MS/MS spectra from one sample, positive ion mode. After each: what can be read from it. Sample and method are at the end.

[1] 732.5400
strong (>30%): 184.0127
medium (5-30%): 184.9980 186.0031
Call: Ion formula probably C40H77NO8P+. What was isolated is the M+2 isotope of that ion. Retention 16.8 min.

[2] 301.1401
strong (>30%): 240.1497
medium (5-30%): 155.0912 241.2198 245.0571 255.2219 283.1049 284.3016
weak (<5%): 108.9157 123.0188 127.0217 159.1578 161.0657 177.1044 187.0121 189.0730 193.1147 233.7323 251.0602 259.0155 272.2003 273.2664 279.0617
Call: Ion formula probably C16H22NaO4+. Retention 16.8 min.

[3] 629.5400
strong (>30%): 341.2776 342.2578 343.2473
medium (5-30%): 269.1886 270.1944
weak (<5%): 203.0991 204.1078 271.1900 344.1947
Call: Ion formula probably C41H71O4+. What was isolated is the M+2 isotope of that ion. Retention 17.0 min.

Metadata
Organism or sample type: Homo sapiens
Instrument: LTQ Velos ETD
Study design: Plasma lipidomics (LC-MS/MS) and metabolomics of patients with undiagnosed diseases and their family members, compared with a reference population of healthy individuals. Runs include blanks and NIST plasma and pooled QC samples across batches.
Method: LC-MS/MS lipidomics, positive mode
Material: blood plasma
Clinical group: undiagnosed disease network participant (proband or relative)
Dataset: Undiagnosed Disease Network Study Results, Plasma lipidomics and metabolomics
